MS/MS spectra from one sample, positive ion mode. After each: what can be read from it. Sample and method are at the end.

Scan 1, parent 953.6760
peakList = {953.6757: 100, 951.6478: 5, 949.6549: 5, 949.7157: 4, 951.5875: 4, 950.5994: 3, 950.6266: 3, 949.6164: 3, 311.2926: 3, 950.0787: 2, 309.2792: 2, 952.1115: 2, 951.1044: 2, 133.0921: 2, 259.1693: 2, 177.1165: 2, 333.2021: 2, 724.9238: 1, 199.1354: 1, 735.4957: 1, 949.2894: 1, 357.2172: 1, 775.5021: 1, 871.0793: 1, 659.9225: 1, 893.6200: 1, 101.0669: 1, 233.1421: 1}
Ion formula probably C48H98NaO16+. This ion alone may not settle the call. Observed at 8.1 min.

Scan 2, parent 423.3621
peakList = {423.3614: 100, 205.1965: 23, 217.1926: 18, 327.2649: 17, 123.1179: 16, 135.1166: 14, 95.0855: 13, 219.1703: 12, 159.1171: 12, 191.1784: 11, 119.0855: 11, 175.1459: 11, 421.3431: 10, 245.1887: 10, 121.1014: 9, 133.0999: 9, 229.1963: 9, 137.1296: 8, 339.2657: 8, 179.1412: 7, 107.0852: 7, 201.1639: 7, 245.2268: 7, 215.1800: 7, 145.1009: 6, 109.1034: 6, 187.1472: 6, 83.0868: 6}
Ion formula C30H47O+; adduct and structure open. Observed at 8.1 min.

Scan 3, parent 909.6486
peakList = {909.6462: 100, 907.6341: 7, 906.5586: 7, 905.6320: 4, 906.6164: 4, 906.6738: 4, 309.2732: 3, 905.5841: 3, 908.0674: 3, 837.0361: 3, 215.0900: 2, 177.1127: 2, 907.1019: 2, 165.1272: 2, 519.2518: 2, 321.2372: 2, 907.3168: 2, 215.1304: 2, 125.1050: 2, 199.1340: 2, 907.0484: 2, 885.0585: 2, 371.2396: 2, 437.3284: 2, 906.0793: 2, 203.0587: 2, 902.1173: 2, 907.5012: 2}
Ion formula probably C46H94NaO15+. This ion alone may not settle the call. Observed at 8.2 min.

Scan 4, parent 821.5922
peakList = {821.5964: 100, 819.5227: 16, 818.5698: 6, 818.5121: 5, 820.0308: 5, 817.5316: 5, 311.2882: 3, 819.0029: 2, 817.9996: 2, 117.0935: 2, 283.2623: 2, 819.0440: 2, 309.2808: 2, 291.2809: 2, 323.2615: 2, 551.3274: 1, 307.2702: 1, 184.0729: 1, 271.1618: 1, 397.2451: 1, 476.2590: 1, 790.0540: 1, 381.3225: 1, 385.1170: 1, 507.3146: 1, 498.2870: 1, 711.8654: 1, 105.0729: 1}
Ion formula probably C42H86NaO13+. This ion alone may not settle the call. Observed at 8.2 min.

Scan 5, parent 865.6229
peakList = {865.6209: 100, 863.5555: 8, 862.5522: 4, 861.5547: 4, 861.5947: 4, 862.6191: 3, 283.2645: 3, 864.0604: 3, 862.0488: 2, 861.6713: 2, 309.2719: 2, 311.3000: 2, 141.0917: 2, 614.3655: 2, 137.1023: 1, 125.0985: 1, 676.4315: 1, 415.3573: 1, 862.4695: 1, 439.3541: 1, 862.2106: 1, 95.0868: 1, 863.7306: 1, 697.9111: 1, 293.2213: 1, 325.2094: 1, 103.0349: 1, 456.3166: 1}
Ion formula probably C44H90NaO14+. This ion alone may not settle the call. Observed at 8.2 min.

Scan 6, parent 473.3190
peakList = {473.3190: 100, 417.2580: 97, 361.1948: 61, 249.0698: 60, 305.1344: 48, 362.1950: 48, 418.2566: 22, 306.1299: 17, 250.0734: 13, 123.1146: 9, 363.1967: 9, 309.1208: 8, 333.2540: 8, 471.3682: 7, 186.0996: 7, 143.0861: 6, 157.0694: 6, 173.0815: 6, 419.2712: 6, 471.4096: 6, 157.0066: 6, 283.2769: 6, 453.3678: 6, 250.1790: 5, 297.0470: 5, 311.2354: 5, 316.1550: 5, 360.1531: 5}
Losses from the precursor: C4H8 to 417.2580. Low-mass fragments fit 143.0861 C11H11+. Observed at 8.2 min.

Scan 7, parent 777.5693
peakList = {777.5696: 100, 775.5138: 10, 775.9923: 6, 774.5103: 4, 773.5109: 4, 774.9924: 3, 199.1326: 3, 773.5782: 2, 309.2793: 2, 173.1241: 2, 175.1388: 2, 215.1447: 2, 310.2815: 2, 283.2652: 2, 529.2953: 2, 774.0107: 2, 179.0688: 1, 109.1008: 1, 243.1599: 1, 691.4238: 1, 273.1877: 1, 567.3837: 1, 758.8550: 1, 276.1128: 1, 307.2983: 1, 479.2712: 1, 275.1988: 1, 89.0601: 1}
Ion formula probably C40H82NaO12+. This ion alone may not settle the call. Observed at 8.2 min.

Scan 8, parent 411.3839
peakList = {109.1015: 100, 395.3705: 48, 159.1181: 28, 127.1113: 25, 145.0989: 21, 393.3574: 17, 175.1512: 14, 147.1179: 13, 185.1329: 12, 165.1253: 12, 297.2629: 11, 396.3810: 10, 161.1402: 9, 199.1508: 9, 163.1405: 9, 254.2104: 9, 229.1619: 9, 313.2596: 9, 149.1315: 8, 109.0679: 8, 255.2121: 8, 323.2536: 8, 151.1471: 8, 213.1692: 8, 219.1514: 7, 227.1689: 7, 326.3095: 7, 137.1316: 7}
Ion formula probably C26H51O3+. Observed at 8.2 min.
Fragment ions: 109.1015 C8H13+; 127.1113 C8H15O+; 147.1179 C11H15+; 159.1181 C12H15+
Ranked candidates for C26H50O3 [M+H]+: 4-(oxolan-2-yl)butan-2-yl octadecanoate, CCCCCCCCCCCCCCCCCC(=O)OC(C)CCC1CCCO1, p=0.14; 6-(oxiran-2-yl)hexyl octadecanoate, CCCCCCCCCCCCCCCCCC(=O)OCCCCCCC1CO1, p=0.05; octyl (Z,12R)-12-hydroxyoctadec-9-enoate, CCCCCCCCOC(=O)CCCCCCCC=CCC(O)CCCCCC, p=0.04; not listed, p=0.77

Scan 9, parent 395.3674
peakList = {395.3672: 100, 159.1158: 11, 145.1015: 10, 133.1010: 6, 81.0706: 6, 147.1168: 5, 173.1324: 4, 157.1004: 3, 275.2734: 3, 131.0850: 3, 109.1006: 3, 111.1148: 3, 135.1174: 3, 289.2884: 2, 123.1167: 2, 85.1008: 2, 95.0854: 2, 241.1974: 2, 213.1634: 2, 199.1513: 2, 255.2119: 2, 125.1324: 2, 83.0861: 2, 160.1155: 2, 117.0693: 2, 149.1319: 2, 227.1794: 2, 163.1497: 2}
Ion formula probably C29H47+. Observed at 8.2 min.
Fragment ions: 81.0706 C6H9+; 83.0861 C6H11+; 85.1008 C6H13+; 95.0854 C7H11+; 109.1006 C8H13+; 117.0693 C9H9+; 123.1167 C9H15+; 125.1324 C9H17+; 131.0850 C10H11+; 133.1010 C10H13+; 135.1174 C10H15+; 145.1015 C11H13+; 147.1168 C11H15+; 149.1319 C11H17+; 173.1324 C13H17+; 213.1634 C16H21+; 227.1794 C17H23+; 255.2119 C19H27+; 275.2734 C20H35+; 289.2884 C21H37+; 395.3672 precursor
Ranked candidates: Ikshusterol, CCC(CCC(C)C1CCC2C3C(O)C=C4CC(O)CCC4(C)C3CCC12C)C(C)C as [M+H-2H2O]+, p=0.19; Stigmast-4-ene-3,6-diol, CCC(CCC(C)C1CCC2C3CC(O)C4=CC(O)CCC4(C)C3CCC12C)C(C)C as [M+H-2H2O]+, p=0.04; CCC(CCC(C)C1CCC2C3C=CC4=CC=CCC4(C)C3CCC12C)C(C)C as [M+H]+, p=0.04; not listed, p=0.73

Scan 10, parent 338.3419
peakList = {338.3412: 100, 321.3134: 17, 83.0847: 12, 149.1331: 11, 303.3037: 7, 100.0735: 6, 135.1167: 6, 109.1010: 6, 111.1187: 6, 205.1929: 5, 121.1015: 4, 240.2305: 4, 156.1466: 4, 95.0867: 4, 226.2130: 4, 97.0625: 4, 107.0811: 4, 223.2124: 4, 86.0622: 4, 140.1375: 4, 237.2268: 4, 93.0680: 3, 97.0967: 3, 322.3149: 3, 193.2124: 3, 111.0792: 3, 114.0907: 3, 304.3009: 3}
Ion formula C22H44NO+; adduct and structure open. Observed at 8.2 min.

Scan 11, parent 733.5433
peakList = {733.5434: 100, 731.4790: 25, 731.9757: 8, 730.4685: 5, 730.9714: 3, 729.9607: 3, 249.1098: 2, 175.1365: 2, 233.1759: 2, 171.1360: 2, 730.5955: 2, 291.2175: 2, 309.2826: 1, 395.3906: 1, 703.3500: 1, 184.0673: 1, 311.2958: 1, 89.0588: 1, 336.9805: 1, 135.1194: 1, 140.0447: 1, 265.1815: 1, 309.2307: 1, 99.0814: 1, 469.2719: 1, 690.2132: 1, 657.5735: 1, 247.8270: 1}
Ion formula C38H78NaO11+; adduct and structure open. This ion alone may not settle the call. Observed at 8.2 min.

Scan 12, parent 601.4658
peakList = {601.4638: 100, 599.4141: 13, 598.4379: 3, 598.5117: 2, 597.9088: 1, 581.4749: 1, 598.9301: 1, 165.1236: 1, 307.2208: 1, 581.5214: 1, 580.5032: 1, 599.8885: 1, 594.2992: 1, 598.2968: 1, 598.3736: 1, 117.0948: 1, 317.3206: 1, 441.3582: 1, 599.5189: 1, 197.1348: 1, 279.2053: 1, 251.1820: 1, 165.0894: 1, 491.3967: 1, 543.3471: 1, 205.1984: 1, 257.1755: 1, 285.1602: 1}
Ion formula probably C32H66NaO8+. This ion alone may not settle the call. Observed at 8.3 min.

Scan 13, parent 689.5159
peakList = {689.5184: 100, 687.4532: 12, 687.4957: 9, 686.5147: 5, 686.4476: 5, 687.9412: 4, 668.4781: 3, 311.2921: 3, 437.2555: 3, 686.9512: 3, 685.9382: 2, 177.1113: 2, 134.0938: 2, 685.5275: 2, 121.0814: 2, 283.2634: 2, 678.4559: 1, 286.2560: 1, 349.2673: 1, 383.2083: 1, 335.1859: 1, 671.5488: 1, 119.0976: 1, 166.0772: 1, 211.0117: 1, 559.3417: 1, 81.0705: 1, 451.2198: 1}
Ion formula probably C36H74NaO10+. This ion alone may not settle the call. Observed at 8.3 min.

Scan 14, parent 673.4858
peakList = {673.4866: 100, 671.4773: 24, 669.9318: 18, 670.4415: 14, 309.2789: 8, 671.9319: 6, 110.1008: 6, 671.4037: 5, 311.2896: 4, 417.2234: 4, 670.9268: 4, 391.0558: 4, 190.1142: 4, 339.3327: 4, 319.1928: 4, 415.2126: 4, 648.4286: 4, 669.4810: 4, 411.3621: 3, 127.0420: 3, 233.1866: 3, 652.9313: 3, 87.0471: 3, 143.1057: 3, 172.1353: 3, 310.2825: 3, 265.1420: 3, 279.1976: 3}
No confident match or formula. Observed at 8.3 min.

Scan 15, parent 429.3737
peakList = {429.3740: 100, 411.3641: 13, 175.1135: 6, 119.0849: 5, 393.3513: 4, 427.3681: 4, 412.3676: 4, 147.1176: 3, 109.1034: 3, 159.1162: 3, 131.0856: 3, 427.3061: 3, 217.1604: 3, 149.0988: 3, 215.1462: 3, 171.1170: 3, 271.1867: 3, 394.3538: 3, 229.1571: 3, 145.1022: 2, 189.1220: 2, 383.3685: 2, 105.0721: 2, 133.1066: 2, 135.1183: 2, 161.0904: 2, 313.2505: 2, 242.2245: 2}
Ion formula probably C29H49O2+. Observed at 8.3 min.

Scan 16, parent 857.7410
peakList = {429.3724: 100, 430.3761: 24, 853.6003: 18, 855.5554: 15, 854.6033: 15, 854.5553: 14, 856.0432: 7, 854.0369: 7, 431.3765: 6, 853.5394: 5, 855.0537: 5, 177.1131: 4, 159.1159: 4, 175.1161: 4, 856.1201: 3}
Ion formula probably C58H97O4+. This scan alone may not settle the call. Observed at 8.4 min.
Fragment ions: 429.3724 C29H49O2+

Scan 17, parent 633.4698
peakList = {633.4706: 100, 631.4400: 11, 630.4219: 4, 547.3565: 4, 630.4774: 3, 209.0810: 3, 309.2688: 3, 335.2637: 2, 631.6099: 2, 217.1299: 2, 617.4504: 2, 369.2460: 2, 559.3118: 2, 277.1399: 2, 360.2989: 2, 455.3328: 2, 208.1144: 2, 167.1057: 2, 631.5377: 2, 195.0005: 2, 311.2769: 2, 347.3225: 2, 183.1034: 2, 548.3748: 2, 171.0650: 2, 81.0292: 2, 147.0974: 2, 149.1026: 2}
Ion formula probably C38H65O7+. This scan alone may not settle the call. Observed at 8.4 min.

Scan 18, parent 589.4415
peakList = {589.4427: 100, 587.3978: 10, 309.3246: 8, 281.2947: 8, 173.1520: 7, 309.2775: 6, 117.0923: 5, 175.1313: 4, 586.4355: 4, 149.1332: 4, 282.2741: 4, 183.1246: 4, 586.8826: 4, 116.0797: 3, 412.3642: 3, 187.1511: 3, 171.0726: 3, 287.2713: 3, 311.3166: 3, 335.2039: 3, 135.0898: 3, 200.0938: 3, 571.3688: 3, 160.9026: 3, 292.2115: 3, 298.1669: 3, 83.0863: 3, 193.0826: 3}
Low-mass fragments fit 149.1332 C11H17+, 83.0863 C6H11+. Observed at 8.4 min.

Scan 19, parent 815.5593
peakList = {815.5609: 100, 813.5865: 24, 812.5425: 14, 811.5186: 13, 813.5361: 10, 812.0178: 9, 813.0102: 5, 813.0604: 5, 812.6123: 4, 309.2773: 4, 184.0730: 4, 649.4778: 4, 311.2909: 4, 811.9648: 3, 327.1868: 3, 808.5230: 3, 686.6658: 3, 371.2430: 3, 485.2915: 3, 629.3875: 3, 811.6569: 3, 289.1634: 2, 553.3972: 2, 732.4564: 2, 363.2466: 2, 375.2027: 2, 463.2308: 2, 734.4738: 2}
Ion formula probably C42H82NNaO10P+. The selected precursor is its M+1 isotope peak. Observed at 8.5 min.
